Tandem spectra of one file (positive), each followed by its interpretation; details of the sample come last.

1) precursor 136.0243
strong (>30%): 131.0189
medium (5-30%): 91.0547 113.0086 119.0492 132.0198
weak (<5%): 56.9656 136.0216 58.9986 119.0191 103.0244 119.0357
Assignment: Probably not a sample metabolite as such: magnesium adduct ion, MgC5H6NO2+. Collision energy 27.5.

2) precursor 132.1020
strong (>30%): 86.0970 [C5H12N+ (loss of CH2O2)]
medium (5-30%): 69.0706 [C5H9+ (loss of CH5NO2)]
weak (<5%): 56.9656 87.0269 87.1000 61.0114 119.0190
Assignment: [M+H]+ of C6H13NO2; probably Leucine, CC(C)CC(N)C(=O)O or a near isomer. Class: Carboxylic acids and derivatives. Collision energy 27.5.
Possible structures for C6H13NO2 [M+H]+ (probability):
Leucine, CC(C)CC(N)C(=O)O (0.80)
not listed (0.20)

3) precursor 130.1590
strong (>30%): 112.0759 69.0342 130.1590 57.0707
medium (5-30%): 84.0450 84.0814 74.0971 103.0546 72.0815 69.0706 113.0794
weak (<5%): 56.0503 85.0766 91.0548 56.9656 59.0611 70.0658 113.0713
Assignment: The ion is C8H20N+. Much of the strong signal is not assigned to this ion. Collision energy 27.5.

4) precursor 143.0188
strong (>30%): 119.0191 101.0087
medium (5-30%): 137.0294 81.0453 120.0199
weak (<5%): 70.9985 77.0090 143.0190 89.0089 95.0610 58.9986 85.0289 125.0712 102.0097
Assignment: Probably not a sample metabolite as such: magnesium adduct ion, MgC4H7O4+. Collision energy 27.5.

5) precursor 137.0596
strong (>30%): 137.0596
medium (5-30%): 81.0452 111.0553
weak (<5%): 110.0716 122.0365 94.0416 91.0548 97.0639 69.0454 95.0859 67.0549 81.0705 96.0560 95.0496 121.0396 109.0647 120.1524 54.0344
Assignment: Ion formula probably C8H9O2+. Collision energy 27.5.

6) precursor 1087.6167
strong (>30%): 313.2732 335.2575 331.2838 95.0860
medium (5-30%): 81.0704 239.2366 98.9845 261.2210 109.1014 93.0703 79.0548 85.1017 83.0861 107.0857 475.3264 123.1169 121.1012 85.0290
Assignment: Fragments with one fitting formula: 123.1169 C9H15+, 121.1012 C9H13+, 109.1014 C8H13+, 107.0857 C8H11+, 95.0860 C7H11+, 93.0703 C7H9+, 85.1017 C6H13+, 85.0290 C4H5O2+, 83.0861 C6H11+, 81.0704 C6H9+, 79.0548 C6H7+. Collision energy 27.5.

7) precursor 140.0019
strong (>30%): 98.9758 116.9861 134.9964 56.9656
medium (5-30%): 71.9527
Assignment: Reads as inorganic or metal-containing ion. Collision energy 27.5.

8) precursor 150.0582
strong (>30%): 56.0503 [C3H6N+ (loss of C2H6O2S)] 61.0115 [C2H5S+ (loss of C3H7NO2)] 104.0532 [C4H10NS+ (loss of CH2O2)] 133.0320 [C5H9O2S+ (loss of NH3)] 145.0345
medium (5-30%): 102.0553 [C4H8NO2+ (loss of CH4S)] 87.0269 [C4H7S+ (loss of CH5NO2)] 56.9656 115.0242 74.0607 [C3H8NO+ (loss of C2H4OS)] 74.0244 [C2H4NO2+ (loss of C3H8S)] 100.0247 119.0185
weak (<5%): 85.0290 [C4H5O2+ (loss of CH7NS)] 150.0560 118.0350 105.0035 98.9758
Assignment: [M+H]+ of C5H11NO2S, probably Methionine, CSCCC(N)C(=O)O. Class: Carboxylic acids and derivatives. Collision energy 27.5.
Possible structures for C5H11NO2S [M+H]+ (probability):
Methionine, CSCCC(N)C(=O)O (0.89)
not listed (0.11)

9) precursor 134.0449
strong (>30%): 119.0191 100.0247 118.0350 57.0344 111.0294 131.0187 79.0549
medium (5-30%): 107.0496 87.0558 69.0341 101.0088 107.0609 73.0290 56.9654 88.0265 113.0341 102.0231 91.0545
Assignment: Fragments with one fitting formula: 73.0290 C3H5O2+, 69.0341 C4H5O+. Collision energy 27.5.

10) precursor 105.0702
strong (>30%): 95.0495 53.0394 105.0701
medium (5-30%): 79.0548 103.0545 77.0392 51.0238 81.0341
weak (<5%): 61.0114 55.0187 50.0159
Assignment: The ion is C8H9+. Collision energy 27.5.

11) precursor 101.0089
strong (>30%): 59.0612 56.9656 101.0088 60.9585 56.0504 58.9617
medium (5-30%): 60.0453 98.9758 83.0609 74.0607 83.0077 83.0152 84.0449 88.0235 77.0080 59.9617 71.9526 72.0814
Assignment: Neutral losses: C3H6 to 58.9617. Collision energy 27.5.

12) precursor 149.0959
strong (>30%): 121.0285 65.0394 [C5H5+ (loss of C5H8O)] 93.0704 [C7H9+ (loss of C3H4O)]
medium (5-30%): 149.0961 [precursor] 91.0547 [C7H7+ (loss of C3H6O)] 121.0396 93.0340 [C6H5O+ (loss of C4H8)] 111.0443 79.0549 [C6H7+ (loss of C4H6O)] 121.0649 [C8H9O+ (loss of C2H4)] 107.0859 [C8H11+ (loss of C2H2O)] 105.0703 [C8H9+ (loss of C2H4O)] 121.1014 [C9H13+ (loss of CO)] 103.0546 [C8H7+ (loss of C2H6O)] 95.0496 [C6H7O+ (loss of C4H6)] 55.0187 [C3H3O+ (loss of C7H10)]
weak (<5%): 122.0321 98.0363
Assignment: The ion is C10H13O+. Collision energy 27.5.

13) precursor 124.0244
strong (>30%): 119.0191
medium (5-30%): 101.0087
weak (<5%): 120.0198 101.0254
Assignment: Probably not a sample metabolite as such: magnesium adduct ion, MgC4H6NO2+. Collision energy 27.5.

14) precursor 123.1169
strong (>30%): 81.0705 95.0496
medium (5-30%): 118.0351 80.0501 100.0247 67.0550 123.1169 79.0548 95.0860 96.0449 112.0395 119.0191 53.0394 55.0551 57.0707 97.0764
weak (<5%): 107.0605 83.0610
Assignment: Ion formula probably C9H15+. The call may need more than this one scan. Collision energy 27.5.

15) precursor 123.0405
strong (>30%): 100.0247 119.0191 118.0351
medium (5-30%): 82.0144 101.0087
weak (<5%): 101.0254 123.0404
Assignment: Probably not a sample metabolite as such: magnesium adduct ion, MgC4H7N2O+. Collision energy 27.5.

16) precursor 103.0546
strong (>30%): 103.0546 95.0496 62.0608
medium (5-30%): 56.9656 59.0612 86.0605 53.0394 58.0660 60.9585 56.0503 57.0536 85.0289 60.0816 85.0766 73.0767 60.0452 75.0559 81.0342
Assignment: No annotation. Collision energy 27.5.

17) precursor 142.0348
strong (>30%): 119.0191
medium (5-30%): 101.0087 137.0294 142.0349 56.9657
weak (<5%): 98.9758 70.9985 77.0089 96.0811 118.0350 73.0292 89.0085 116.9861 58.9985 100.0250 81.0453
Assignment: Probably not a sample metabolite as such: magnesium adduct ion, MgC4H8NO3+. Collision energy 27.5.

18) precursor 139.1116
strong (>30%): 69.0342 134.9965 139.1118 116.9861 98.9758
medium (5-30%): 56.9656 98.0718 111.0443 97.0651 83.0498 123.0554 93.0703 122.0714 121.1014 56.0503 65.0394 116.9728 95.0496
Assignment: Ion formula probably C9H15O+. The call may need more than this one scan. Collision energy 27.5.

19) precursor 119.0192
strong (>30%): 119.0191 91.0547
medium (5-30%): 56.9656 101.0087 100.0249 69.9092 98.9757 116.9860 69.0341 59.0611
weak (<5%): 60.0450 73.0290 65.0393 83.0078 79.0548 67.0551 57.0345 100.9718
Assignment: Probably not a sample metabolite as such: magnesium adduct ion, MgC2H7O4+. Collision energy 27.5.

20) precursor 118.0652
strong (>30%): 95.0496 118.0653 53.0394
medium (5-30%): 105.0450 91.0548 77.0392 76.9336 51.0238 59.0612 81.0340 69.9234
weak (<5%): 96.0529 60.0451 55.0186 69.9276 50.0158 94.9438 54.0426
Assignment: Ion formula probably C8H8N+. Collision energy 27.5.

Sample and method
Organism listed for the study: Opuntia dillenii
Mass spectrometer: Q Exactive
Study: Reference metabolome of Opuntia dillenii, several tissues, redundant spectra removed
